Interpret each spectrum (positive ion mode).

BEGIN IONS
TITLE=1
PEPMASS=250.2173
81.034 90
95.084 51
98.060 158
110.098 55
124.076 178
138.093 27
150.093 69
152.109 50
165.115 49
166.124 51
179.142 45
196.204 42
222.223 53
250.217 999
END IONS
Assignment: A weak lead: FA 12:2 amide of pyrrolidine, C16H27NO, [M+H]+. Retention time: 7.5 min.
Peaks: 81.034 C5H5O+ | 98.060 C5H8NO+ | 124.076 C7H10NO+ | 165.115 C10H15NO+• | 179.142 C12H19O+ | 250.217 precursor

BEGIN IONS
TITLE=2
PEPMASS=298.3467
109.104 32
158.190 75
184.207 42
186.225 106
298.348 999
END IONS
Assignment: Composition C20H44N+; not identified further. This scan alone may not settle the call. Retention time: 7.4 min.

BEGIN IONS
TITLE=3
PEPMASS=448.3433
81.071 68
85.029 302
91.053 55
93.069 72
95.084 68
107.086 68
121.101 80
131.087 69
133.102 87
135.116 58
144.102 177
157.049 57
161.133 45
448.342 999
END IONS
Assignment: Composition C27H46NO4+; not identified further. Likely class: Fatty Acyls. This scan alone may not settle the call. Retention time: 7.2 min.
Peaks: 81.071 C6H9+ | 85.029 C4H5O2+ | 107.086 C8H11+ | 121.101 C9H13+ | 133.102 C10H13+ | 144.102 C7H14NO2+ | 157.049 C7H9O4+ | 161.133 C12H17+ | 448.342 precursor

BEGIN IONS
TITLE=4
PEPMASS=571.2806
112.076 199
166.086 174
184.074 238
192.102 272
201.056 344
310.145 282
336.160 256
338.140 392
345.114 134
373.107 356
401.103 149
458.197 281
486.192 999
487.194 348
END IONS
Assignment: [M+H]+ of C34H38N2O6; a weak lead is O=C(C1C=CC(c2ccc3c(c2)OCO3)C(C=Cc2ccc3c(c2)OCO3)C1C(=O)N1CCCCC1)N1CCCCC1 or something close to it. Likely class: Benzodioxoles. Retention time: 7.2 min.
Structure candidates for C34H38N2O6 [M+H]+, most likely first: O=C(C1C=CC(c2ccc3c(c2)OCO3)C(C=Cc2ccc3c(c2)OCO3)C1C(=O)N1CCCCC1)N1CCCCC1 (0.29) | O=C(C1C=CC(c2ccc3c(c2)OCO3)C(C(=O)N2CCCCC2)C1C=Cc1ccc2c(c1)OCO2)N1CCCCC1 (0.13) | Pipercyclobutanamide A(rel), O=C(C=CC1C(C=Cc2ccc3c(c2)OCO3)C(C(=O)N2CCCCC2)C1c1ccc2c(c1)OCO2)N1CCCCC1 (0.05) | O=C(C=CC1C(c2ccc3c(c2)OCO3)C=CC(C(=O)N2CCCCC2)C1c1ccc2c(c1)OCO2)N1CCCCC1 (0.05) | O=C(C1C(C=Cc2ccc3c(c2)OCO3)C(C=Cc2ccc3c(c2)OCO3)C1C(=O)N1CCCCC1)N1CCCCC1 (0.03) | other (0.45)
Peaks: 112.076 C6H10NO+ | 166.086 C9H12NO2+ | 192.102 C11H14NO2+ | 201.056 C12H9O3+ | 310.145 C19H20NO3+ | 336.160 C21H22NO3+ | 338.140 C20H20NO4+ | 373.107 C23H17O5+ | 401.103 C24H17O6+ | 458.197 C28H28NO5+ | 486.192 C29H28NO6+

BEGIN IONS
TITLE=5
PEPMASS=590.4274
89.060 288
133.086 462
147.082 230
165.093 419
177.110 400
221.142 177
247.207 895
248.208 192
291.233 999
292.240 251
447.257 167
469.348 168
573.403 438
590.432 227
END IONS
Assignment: [M+NH4]+ of C31H56O9; a weak lead is CCCCCCCCCc1ccc(OCCOCCOCCOCCOCCOCCOCCOCCO)cc1 or something close to it. Retention time: 7.7 min.

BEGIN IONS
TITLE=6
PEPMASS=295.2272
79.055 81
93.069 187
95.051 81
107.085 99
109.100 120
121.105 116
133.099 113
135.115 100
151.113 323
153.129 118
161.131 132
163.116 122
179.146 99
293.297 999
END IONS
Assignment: Likely formula C18H30O3 ([M+H]+, ion C18H31O3+). Much of the strong signal is not assigned to this ion. Retention time: 7.3 min.

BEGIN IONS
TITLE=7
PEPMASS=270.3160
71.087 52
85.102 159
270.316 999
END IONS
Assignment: Composition C18H40N+; not identified further. Likely class: Organonitrogen compounds. Retention time: 7.9 min.
Peaks: 85.102 C6H13+ | 270.316 precursor

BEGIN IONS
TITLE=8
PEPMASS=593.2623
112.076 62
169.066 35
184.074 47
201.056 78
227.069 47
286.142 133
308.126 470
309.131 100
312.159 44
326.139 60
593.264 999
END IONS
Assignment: Ion formula probably C34H38N2NaO6+. Likely class: Benzodioxoles. Retention time: 7.2 min.
Peaks: 112.076 C6H10NO+ | 169.066 C12H9O+ | 184.074 C10H11NNaO+ | 201.056 C13H8NNa+• | 227.069 C12H12NaO3+ | 286.142 C15H21NNaO3+ | 308.126 C17H19NNaO3+ | 312.159 C19H22NO3+ | 326.139 C19H20NO4+ | 593.264 precursor

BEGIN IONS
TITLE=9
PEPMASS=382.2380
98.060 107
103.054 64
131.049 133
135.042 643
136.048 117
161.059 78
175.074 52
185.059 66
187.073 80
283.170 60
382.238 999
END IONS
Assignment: By mass alone: 103.054 C8H7+, 98.060 C5H8NO+. Retention time: 7.9 min.

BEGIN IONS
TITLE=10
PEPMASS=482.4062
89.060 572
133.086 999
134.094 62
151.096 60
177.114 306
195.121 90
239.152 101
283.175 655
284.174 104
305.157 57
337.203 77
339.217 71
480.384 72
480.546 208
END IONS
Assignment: Likely formula C25H52O7 ([M+NH4]+, ion C25H56NO7+). Likely class: Organooxygen compounds. Retention time: 8.2 min.
Structure candidates for C25H52O7 [M+NH4]+, most likely first: CCCCCCCCCCCCCOCCOCCOCCOCCOCCOCCO (0.27) | CCCCCCCCCCCC(C)OCCOCCOCCOCCOCCOCCO (in silico) (0.08) | other (0.65)
Peaks: 151.096 C6H15O4+ | 283.175 C12H27O7+

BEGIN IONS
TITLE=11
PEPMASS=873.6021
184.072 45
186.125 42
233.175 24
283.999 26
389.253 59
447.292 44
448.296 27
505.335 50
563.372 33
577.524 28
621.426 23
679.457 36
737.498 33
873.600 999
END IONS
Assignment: Not annotated. Retention time: 10.7 min.

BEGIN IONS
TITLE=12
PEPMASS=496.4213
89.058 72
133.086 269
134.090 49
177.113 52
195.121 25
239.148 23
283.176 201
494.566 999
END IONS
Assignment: Likely formula C26H54O7 ([M+NH4]+, ion C26H58NO7+). Much of the strong signal is not assigned to this ion. Retention time: 8.5 min.

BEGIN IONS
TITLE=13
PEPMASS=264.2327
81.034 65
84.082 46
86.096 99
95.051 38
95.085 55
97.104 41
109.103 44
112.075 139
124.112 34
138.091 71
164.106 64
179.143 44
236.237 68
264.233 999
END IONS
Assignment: Composition C17H30NO+; not identified further. Retention time: 7.9 min.
Peaks: 81.034 C5H5O+ | 86.096 C5H12N+ | 95.085 C7H11+ | 124.112 C8H14N+ | 138.091 C8H12NO+ | 179.143 C12H19O+ | 236.237 C16H30N+ | 264.233 precursor

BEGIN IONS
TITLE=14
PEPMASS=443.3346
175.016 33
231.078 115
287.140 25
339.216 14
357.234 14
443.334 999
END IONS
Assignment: Ion formula probably C23H48NaO6+. Another ion of the same compound would help confirm this. Retention time: 8.2 min.

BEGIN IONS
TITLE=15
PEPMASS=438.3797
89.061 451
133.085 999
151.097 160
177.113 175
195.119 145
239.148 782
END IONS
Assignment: Ion formula probably C23H52NO6+. This scan alone may not settle the call. Retention time: 8.2 min.

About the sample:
Source given for the study: food metagenome
Instrument: maXis
Method: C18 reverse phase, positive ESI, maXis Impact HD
Material: food
Extract: ethanol-water
Project: GFOP - Food - Plate1-26;28
MassIVE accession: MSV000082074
